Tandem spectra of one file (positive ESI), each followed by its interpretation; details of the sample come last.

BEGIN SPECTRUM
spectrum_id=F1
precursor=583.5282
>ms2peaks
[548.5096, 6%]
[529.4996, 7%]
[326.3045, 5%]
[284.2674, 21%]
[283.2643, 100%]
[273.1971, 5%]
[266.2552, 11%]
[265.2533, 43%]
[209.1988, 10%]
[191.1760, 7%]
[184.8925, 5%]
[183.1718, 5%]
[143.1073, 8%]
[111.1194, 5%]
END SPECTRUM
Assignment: Likely formula C36H70O5 ([M+H]+, ion C36H71O5+). Class: Fatty Acyls. Eluted at 9.4 min.
Annotated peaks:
529.4996 C36H65O2+ (3 H2O lost)
283.2643 C18H35O2+
265.2533 C18H33O+
143.1073 C8H15O2+

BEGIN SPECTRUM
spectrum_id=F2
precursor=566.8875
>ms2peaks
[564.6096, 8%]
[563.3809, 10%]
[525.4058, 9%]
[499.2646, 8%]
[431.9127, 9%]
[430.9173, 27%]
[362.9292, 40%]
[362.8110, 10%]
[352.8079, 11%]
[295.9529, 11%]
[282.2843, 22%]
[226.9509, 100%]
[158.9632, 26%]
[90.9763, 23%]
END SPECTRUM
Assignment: Reads as inorganic or metal-containing ion. A better scan would help confirm this. Eluted at 10.2 min.

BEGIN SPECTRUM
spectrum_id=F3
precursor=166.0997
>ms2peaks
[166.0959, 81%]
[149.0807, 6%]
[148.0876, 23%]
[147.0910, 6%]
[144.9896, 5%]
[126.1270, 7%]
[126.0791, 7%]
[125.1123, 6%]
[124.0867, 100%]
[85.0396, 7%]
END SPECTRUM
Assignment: No formula scored well. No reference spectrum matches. Eluted at 9.8 min.

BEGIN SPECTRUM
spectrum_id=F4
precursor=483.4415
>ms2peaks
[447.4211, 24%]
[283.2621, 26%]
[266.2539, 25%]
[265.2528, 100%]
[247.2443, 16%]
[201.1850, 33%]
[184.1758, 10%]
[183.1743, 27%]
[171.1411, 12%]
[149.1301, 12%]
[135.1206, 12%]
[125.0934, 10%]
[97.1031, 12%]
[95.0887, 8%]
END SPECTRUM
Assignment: Ion formula C30H59O4+; adduct and structure open. A better scan would help confirm this. Eluted at 9.5 min.
Candidates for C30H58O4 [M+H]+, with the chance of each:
12-dodecanoyloxyoctadecanoic acid, CCCCCCCCCCCC(=O)OC(CCCCCC)CCCCCCCCCCC(=O)O, p=5%
13-dodecanoyloxyoctadecanoic acid, CCCCCCCCCCCC(=O)OC(CCCCC)CCCCCCCCCCCC(=O)O, p=4%
11-dodecanoyloxyoctadecanoic acid, CCCCCCCCCCCC(=O)OC(CCCCCCC)CCCCCCCCCC(=O)O, p=3%
10-dodecanoyloxyoctadecanoic acid, CCCCCCCCCCCC(=O)OC(CCCCCCCC)CCCCCCCCC(=O)O, p=3%
other, p=85%
Annotated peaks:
447.4211 C30H55O2+ (2 H2O lost)
265.2528 C18H33O+
201.1850 C12H25O2+
183.1743 C12H23O+

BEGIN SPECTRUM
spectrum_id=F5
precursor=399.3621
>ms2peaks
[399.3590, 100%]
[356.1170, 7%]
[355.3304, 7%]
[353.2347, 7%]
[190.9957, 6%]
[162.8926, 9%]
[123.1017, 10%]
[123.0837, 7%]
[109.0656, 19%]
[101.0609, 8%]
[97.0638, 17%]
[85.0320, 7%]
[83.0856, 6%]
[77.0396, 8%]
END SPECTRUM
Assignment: Fragments with one fitting formula: 109.0656 C7H9O+, 83.0856 C6H11+. No formula scored well. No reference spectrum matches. Eluted at 9.5 min.

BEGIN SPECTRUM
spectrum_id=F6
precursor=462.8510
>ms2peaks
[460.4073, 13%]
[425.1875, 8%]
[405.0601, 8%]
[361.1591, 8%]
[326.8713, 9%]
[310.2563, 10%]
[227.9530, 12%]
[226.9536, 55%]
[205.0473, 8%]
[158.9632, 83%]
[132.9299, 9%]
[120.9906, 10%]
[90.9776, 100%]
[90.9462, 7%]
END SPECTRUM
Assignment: Reads as inorganic or metal-containing ion. A better scan would help confirm this. Eluted at 10.2 min.

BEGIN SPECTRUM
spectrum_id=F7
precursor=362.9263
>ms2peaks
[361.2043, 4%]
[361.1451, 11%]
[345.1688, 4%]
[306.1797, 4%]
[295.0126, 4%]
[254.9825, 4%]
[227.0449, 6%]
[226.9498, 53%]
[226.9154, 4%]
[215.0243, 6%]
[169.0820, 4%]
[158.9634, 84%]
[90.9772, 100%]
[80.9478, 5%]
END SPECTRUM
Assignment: Reads as inorganic or metal-containing ion. Eluted at 10.0 min.

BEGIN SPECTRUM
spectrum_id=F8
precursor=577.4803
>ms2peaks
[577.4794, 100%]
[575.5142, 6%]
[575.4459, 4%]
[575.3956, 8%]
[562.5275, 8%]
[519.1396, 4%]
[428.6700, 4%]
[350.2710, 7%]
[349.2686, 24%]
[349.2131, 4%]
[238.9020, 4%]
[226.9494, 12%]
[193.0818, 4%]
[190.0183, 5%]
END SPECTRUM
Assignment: Tentative composition C34H66NaO5+. This ion alone may not settle the call. Eluted at 9.5 min.

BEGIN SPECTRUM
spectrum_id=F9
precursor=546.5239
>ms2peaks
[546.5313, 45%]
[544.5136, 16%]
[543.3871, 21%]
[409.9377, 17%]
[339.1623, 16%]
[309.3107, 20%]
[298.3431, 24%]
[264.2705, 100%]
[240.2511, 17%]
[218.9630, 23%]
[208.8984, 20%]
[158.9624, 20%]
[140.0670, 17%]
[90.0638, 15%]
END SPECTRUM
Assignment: Tentative composition C36H68NO2+. Much of the strong signal is not assigned to this ion. Eluted at 9.8 min.

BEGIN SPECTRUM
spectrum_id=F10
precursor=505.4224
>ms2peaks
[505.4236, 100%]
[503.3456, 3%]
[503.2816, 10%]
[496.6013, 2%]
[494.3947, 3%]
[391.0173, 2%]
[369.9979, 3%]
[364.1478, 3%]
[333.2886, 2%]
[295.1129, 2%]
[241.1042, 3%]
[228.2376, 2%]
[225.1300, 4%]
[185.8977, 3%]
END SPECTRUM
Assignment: Tentative composition C30H58NaO4+. This ion alone may not settle the call. Eluted at 9.5 min.

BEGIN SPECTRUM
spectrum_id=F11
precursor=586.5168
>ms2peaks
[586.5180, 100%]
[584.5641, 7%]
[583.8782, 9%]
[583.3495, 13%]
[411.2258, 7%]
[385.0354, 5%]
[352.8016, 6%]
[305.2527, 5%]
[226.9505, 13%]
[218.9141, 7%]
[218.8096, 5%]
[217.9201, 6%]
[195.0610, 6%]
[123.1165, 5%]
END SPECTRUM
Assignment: Ion formula C36H69NNaO3+; adduct and structure open. This ion alone may not settle the call. Eluted at 9.8 min.

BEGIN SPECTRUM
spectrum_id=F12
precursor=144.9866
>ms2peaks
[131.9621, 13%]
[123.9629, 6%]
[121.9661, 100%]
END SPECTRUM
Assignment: Reads as inorganic or metal-containing ion. Eluted at 9.7 min.

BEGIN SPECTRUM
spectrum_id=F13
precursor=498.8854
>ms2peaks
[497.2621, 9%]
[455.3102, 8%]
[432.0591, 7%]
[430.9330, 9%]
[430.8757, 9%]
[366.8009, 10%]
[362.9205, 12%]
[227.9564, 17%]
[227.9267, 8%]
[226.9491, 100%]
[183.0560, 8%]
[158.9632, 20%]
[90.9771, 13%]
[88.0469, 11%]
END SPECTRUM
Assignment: Reads as inorganic or metal-containing ion. Eluted at 9.9 min.

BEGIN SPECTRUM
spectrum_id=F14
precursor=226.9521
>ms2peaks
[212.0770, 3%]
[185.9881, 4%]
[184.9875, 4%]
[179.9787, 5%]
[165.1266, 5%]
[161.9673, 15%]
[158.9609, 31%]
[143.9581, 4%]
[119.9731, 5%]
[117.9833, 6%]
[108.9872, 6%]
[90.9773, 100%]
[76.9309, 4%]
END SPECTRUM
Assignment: Reads as inorganic or metal-containing ion. Eluted at 9.6 min.

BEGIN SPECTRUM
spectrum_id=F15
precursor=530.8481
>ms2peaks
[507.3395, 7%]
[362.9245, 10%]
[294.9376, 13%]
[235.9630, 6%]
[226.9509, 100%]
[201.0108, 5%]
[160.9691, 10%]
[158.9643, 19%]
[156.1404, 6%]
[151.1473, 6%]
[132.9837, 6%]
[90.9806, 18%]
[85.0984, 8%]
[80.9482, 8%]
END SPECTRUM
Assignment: Reads as inorganic or metal-containing ion. Eluted at 9.7 min.

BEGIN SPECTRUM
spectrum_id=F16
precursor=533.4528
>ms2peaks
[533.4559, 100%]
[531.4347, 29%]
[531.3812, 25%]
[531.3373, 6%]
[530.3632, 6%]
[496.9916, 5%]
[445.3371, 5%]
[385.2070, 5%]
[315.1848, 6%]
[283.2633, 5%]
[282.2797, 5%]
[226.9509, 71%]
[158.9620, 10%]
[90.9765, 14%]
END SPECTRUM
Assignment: Ion formula C32H62NaO4+; adduct and structure open. This ion alone may not settle the call. Eluted at 10.0 min.

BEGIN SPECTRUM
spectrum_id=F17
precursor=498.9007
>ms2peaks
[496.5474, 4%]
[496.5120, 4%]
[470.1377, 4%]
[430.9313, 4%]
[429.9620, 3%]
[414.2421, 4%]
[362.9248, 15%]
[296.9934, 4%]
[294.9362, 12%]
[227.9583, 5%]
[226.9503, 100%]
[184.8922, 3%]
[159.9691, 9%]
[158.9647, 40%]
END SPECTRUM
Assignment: Reads as inorganic or metal-containing ion. Eluted at 10.2 min.

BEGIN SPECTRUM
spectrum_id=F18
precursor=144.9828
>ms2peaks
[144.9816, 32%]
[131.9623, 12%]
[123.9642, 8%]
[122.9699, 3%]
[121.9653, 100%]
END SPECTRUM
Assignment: Reads as inorganic or metal-containing ion. Eluted at 9.9 min.

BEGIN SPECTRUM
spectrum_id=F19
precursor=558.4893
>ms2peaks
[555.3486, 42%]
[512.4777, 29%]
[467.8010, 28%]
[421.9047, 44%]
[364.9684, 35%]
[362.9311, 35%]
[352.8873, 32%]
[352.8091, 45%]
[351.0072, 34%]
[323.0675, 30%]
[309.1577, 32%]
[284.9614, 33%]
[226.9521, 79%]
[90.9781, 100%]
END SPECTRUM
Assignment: Tentative composition C36H64NO3+. A better scan would help confirm this. Much of the strong signal is not assigned to this ion. Eluted at 10.2 min.

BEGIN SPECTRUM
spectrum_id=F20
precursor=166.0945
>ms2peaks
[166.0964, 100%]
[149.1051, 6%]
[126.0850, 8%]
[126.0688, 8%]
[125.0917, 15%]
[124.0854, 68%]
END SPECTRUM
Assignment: Tentative composition C10H13O2+. The selected precursor is its M+1 isotope peak. Eluted at 9.5 min.

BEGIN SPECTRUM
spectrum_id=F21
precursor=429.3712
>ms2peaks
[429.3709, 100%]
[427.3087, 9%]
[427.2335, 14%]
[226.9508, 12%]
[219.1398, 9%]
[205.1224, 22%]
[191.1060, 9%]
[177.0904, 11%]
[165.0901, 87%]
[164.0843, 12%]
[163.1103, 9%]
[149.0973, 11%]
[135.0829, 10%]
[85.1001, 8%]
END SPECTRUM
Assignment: Tentative composition C29H49O2+. Eluted at 9.5 min.

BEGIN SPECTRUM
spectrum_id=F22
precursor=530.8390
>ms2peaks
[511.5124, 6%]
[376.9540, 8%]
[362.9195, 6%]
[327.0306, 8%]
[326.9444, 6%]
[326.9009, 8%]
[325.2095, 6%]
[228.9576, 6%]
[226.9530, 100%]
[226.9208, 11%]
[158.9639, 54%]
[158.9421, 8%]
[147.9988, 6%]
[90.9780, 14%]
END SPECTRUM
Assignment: Reads as inorganic or metal-containing ion. A better scan would help confirm this. Eluted at 10.2 min.

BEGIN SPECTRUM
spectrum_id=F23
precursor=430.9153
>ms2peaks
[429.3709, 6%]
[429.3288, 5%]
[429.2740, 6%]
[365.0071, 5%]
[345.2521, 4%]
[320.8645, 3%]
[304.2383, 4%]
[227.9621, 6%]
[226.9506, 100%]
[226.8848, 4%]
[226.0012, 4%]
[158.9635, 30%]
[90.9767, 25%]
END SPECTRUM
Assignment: Reads as inorganic or metal-containing ion. Eluted at 9.9 min.

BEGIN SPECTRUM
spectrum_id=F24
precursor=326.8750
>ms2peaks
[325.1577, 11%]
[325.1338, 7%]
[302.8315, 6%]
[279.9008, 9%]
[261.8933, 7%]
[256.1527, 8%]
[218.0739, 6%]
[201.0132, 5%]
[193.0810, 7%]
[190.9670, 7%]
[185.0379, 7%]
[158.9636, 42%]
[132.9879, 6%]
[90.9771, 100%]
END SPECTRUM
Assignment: Probably not a sample metabolite as such: salt cluster ion, C2H4O4Cl2F3Na3K+. A better scan would help confirm this. Eluted at 9.8 min.

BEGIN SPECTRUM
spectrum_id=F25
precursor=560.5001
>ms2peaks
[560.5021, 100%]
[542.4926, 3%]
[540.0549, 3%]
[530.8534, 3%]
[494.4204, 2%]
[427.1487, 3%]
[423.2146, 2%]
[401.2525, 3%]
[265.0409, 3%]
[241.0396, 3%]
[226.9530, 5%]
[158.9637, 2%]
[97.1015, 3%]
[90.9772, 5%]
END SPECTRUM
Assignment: Tentative composition C36H66NO3+. A better scan would help confirm this. Eluted at 9.7 min.

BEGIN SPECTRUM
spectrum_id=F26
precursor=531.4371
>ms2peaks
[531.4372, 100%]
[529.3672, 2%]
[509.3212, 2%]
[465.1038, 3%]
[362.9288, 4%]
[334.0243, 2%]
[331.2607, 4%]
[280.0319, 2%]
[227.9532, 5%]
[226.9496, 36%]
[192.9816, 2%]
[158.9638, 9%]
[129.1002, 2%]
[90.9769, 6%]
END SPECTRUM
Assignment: Tentative composition C32H60NaO4+. This ion alone may not settle the call. Eluted at 10.1 min.

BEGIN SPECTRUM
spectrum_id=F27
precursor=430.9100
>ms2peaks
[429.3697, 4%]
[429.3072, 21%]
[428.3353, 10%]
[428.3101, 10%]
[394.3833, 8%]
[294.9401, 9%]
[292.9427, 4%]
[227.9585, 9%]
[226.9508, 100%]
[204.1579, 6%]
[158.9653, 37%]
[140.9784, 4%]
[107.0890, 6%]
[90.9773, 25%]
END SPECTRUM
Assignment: Reads as inorganic or metal-containing ion. Eluted at 9.6 min.

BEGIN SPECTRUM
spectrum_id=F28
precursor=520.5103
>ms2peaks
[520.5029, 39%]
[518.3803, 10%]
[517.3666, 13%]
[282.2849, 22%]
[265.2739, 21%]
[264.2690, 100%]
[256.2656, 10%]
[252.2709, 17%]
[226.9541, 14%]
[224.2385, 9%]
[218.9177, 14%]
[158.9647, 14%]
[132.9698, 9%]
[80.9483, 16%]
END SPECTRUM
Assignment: Tentative composition C34H66NO2+. Eluted at 9.8 min.

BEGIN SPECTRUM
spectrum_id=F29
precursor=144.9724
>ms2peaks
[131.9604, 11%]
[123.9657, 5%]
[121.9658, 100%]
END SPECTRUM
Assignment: Reads as inorganic or metal-containing ion. Eluted at 9.8 min.

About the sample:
Sample origin: Homo sapiens
Acquired on: impact
Material: feces
Time: day 0
Clinical group: healthy
Method: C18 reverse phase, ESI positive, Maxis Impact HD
Extract: ethanol-water (9:1)
Dataset: Malawi Legume Study
Tags: Stool, metabolomics
Repository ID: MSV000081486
